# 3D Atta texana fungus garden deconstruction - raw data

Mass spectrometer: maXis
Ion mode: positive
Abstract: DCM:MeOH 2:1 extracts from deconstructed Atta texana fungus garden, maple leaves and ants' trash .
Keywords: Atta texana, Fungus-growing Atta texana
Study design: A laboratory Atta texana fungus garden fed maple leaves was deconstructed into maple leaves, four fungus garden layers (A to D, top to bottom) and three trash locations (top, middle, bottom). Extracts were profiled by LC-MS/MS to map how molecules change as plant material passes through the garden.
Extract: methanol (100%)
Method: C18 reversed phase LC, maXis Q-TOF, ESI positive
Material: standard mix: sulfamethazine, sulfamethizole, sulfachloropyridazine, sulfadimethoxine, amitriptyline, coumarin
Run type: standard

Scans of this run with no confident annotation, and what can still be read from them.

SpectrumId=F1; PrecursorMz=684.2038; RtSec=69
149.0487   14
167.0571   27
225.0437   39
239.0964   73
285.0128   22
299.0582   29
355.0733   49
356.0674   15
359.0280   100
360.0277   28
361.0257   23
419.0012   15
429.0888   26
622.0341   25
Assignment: Likely siloxane background ion.

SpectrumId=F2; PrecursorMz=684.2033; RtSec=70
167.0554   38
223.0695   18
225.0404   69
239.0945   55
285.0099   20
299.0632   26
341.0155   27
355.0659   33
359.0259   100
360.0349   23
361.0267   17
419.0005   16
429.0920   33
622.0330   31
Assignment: Likely siloxane background ion.

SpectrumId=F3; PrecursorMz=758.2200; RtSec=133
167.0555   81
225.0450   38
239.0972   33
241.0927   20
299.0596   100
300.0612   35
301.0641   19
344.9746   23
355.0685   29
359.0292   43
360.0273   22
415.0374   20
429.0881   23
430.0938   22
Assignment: Likely siloxane background ion.

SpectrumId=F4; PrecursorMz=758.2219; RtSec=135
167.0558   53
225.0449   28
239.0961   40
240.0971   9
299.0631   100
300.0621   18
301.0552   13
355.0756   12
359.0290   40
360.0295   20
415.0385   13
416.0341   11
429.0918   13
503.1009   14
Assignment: Likely siloxane background ion.

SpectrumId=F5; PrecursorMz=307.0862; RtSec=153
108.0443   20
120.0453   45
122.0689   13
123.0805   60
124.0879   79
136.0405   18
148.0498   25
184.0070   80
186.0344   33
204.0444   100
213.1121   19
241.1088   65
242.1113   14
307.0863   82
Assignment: Likely Cc1cc(C)nc(NS(=O)(=O)c2ccc(NC=O)cc2)n1 (C13H14N4O3S, [M+H]+). Class: Benzene and substituted derivatives.
Annotated peaks: 307.0863 C13H15N4O3S+ (precursor) | 241.1088 C13H13N4O+ loss of H2O2S | 204.0444 C6H10N3O3S+ | 186.0344 C8H10O3S+• | 184.0070 C7H6NO3S+ | 148.0498 C7H6N3O+ | 123.0805 C8H11O+ | 120.0453 C7H6NO+ | 108.0443 C6H6NO+
Chance of each structure for C13H14N4O3S [M+H]+: Cc1cc(C)nc(NS(=O)(=O)c2ccc(NC=O)cc2)n1 (72%) | none of these (28%)

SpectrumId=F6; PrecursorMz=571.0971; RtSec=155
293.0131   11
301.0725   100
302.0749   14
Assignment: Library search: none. Candidate ion formulas, none certain: C29H19N2O11+ 0.10.

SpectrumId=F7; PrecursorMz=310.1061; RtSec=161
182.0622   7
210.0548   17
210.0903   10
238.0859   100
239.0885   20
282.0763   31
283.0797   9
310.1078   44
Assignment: Ion formula probably C18H16NO4+.
Annotated peaks: 310.1078 C18H16NO4+ (precursor) | 282.0763 C16H12NO4+ loss of C2H4 | 238.0859 C15H12NO2+ loss of C3H4O2 | 210.0903 C14H12NO+ | 210.0548 C13H8NO2+

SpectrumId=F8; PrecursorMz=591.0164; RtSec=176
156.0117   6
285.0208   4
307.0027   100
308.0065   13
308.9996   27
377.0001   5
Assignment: Ion formula C20H18Cl2N8NaO4S2+; adduct and structure open.

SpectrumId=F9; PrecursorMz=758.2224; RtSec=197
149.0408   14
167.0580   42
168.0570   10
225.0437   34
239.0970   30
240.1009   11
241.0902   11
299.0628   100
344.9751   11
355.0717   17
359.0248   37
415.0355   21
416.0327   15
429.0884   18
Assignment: Likely siloxane background ion.

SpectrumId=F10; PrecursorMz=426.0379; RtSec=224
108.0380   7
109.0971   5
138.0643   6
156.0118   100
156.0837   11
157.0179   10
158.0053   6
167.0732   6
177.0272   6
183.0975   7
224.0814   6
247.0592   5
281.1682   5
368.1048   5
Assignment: Ion C15H16N5O4S3+, likely [M+H]+ of C15H15N5O4S3; structure open. A better scan would help confirm this.
Annotated peaks: 156.0118 C6H6NO2S+
Chance of each structure for C15H15N5O4S3 [M+H]+: Cc1nnc(NS(=O)(=O)c2ccc(NS(=O)(=O)c3ccc(N)cc3)cc2)s1 (in silico) (20%) | none of these (80%)

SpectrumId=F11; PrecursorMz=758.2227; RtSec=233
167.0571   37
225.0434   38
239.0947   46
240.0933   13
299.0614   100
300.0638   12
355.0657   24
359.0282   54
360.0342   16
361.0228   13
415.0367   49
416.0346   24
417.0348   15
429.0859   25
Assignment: Likely siloxane background ion.

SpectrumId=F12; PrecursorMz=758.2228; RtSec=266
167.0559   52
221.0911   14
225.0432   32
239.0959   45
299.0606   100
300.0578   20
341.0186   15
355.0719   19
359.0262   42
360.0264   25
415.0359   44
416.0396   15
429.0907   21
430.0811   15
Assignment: Likely siloxane background ion. A better scan would help confirm this.

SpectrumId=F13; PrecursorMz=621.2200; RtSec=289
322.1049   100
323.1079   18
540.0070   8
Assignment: Ion formula probably C34H34N2NaO8+.
Annotated peaks: 322.1049 C17H17NNaO4+

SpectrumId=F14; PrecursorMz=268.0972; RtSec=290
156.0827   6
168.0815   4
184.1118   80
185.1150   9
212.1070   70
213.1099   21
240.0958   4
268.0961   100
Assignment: Ion formula probably C16H14NO3+. A better scan would help confirm this.
Annotated peaks: 268.0961 C16H14NO3+ (precursor) | 212.1070 C14H14NO+ loss of C2O2 | 184.1118 C13H14N+ loss of C3O3 | 168.0815 C12H10N+
Chance of each structure for C16H15NO4 [M+H-H2O]+: Coumarin 343, O=C(O)c1cc2cc3c4c(c2oc1=O)CCCN4CCC3 (30%) | none of these (70%)

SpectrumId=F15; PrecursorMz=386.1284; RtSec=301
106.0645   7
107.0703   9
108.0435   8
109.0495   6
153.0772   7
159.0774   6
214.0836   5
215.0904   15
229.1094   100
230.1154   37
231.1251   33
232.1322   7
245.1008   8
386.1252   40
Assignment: Ion C18H20N5O3S+, likely [M+H]+ of C18H19N5O3S; structure open.
Annotated peaks: 386.1252 C18H20N5O3S+ (precursor) | 232.1322 C14H18NO2+ | 231.1251 C14H17NO2+• | 153.0772 C6H9N4O+ | 108.0435 C6H6NO+ | 107.0703 C4H11O3+ | 106.0645 C7H8N+

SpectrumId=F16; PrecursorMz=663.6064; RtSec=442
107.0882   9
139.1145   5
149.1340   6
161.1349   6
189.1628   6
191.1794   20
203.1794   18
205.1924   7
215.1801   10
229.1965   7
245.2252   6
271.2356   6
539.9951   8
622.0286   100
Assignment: Ion formula probably C46H79O2+. Much of the strong signal is not assigned to this ion.

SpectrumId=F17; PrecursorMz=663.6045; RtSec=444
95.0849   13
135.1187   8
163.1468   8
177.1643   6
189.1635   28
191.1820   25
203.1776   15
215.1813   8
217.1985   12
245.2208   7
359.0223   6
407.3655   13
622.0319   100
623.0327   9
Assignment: Ion formula probably C46H79O2+. A better scan would help confirm this. Much of the strong signal is not assigned to this ion.

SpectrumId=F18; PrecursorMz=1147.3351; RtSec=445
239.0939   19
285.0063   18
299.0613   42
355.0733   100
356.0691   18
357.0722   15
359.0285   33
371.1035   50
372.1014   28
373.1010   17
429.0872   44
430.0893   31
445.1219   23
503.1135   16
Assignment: Likely siloxane background ion.

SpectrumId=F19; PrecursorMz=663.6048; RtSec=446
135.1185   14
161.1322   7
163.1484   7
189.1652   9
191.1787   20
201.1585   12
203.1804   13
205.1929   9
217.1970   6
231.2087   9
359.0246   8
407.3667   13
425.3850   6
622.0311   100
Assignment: Ion formula probably C46H79O2+. Much of the strong signal is not assigned to this ion.

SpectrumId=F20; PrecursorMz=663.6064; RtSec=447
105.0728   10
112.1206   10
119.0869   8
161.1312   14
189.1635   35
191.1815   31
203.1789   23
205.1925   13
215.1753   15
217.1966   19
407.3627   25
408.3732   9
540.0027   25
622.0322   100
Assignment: Ion formula probably C46H79O2+. Much of the strong signal is not assigned to this ion.

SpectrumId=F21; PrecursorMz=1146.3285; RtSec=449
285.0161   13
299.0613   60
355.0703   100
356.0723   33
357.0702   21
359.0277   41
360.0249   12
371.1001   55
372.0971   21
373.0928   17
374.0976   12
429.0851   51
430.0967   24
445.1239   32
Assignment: Likely siloxane background ion.

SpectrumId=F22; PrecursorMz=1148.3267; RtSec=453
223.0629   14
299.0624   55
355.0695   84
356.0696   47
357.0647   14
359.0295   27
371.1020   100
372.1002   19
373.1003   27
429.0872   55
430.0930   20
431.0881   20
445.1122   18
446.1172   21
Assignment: Likely siloxane background ion.

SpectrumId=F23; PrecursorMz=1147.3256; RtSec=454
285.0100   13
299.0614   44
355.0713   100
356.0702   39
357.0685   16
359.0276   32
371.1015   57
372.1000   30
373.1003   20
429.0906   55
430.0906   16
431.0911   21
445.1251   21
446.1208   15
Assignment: Likely siloxane background ion.

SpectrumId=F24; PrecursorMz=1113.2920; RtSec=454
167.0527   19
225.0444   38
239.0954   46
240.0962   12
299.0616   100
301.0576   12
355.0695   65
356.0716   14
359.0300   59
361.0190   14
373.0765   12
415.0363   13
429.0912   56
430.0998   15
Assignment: Likely siloxane background ion.

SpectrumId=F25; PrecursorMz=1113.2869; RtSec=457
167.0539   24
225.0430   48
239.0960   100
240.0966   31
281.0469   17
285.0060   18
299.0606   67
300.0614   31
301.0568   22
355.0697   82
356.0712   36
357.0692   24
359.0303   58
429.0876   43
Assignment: Likely siloxane background ion.

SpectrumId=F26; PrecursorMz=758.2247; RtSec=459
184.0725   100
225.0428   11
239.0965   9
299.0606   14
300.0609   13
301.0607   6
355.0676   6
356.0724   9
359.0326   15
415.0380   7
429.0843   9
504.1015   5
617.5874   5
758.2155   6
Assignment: Likely siloxane background ion. A better scan would help confirm this.

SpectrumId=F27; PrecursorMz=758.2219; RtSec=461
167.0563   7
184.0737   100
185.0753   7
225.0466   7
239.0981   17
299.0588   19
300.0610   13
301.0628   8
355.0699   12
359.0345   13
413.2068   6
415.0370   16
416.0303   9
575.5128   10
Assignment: Likely siloxane background ion. A better scan would help confirm this.

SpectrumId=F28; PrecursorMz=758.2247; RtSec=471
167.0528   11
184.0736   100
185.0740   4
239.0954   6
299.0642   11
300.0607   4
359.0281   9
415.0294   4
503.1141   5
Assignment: Likely siloxane background ion. A better scan would help confirm this.

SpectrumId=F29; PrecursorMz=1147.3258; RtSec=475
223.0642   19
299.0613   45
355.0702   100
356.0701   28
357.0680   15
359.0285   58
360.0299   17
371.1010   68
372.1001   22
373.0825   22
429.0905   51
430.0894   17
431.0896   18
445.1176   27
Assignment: Likely siloxane background ion.
